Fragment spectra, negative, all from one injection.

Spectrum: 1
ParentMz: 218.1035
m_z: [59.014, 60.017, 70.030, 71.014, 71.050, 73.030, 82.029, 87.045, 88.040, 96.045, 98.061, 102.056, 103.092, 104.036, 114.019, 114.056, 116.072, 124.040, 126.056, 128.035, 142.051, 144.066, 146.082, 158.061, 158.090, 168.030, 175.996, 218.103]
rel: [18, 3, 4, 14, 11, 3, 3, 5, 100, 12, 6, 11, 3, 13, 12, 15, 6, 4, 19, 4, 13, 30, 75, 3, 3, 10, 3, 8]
Tentative composition C9H16NO5-. This spectrum alone may not be enough to confirm it. The spectrum may be mixed. Eluted at 544 s. Collision energy 40.
Fragment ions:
218.103 C9H16NO5- precursor
146.082 C6H12NO3- loss of C3H4O2
144.066 C6H10NO3- loss of C3H6O2
142.051 C6H8NO3- loss of C3H8O2
128.035 C5H6NO3- loss of C4H10O2
126.056 C6H8NO2- loss of C3H8O3
124.040 C6H6NO2- loss of C3H10O3
116.072 C5H10NO2-
114.056 C5H8NO2-
114.019 C4H4NO3-
104.036 C3H6NO3-
102.056 C4H8NO2-
98.061 C5H8NO-
96.045 C5H6NO-
88.040 C3H6NO2-
87.045 C4H7O2-
71.050 C4H7O-
71.014 C3H3O2-
59.014 C2H3O2-

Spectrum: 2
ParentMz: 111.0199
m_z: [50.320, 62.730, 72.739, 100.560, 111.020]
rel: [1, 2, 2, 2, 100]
Composition C4H3N2O2-; not identified further. A better scan would help confirm this. Eluted at 549 s. Collision energy 40.

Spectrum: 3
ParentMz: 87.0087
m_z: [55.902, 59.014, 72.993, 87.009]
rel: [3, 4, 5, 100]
C3H3O3-; most likely C3H4O3 as [M-H]-. No structure assigned. Eluted at 551 s. Collision energy 40.
Fragment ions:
87.009 C3H3O3- precursor
72.993 C2HO3- loss of CH2
59.014 C2H3O2- loss of CO
Chance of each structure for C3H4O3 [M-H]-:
Pyruvic acid, CC(=O)C(=O)O: 0.41
3-Oxopropanoic acid, O=CCC(=O)O: 0.08
1,4-dioxaspiro[2.2]pentan-2-ol, OC1OC12CO2: 0.06
other: 0.45

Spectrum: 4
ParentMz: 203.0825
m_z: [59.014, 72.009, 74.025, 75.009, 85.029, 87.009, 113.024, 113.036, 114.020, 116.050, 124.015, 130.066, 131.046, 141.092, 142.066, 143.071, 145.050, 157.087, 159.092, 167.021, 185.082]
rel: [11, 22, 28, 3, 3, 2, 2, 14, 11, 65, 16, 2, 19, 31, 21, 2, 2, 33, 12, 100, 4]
Tentative composition C11H11N2O2-. This spectrum alone may not be enough to confirm it. Some main peaks are unassigned, so the spectrum may be mixed. The spectrum may be mixed. Eluted at 559 s. Collision energy 40.

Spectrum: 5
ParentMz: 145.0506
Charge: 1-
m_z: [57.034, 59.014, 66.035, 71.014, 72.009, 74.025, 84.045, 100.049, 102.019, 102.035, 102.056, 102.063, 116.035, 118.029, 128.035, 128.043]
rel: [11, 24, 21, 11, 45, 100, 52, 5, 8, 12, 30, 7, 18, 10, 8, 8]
Tentative composition C6H9O4-. Some main peaks are unassigned, so the spectrum may be mixed. Eluted at 563 s. Collision energy 40.

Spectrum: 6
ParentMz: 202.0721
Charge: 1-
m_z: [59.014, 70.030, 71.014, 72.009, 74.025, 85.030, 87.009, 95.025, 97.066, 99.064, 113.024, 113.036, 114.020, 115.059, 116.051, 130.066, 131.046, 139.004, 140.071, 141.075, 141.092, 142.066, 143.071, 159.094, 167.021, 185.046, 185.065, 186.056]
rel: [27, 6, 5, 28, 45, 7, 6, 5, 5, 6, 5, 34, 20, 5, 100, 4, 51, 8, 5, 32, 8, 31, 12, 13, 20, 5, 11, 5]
Tentative composition C8H12NO5-. Eluted at 571 s. Collision energy 40.

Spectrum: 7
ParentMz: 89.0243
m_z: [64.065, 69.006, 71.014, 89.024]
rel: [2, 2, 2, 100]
C3H5O3-; most likely C3H6O3 as [M-H]-. No structure assigned. Eluted at 576 s. Collision energy 40.

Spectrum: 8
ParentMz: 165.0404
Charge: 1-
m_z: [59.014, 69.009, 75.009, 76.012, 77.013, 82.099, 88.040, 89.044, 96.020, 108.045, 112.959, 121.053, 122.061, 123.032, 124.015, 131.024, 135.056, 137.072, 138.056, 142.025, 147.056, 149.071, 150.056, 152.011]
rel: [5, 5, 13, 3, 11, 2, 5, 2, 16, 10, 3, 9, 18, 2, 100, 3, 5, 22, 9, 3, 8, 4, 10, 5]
Tentative composition C5H9O6-. Some main peaks are unassigned, so the spectrum may be mixed. Eluted at 582 s. Collision energy 40.

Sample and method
Species named by the depositors: Homo sapiens
Instrument: Thermo Q Exactive Plus Orbitrap
Sample: chromatography: HILIC; Water''s Xbridge amide (100 x 3mm, 3.5 um); material: Brain
Data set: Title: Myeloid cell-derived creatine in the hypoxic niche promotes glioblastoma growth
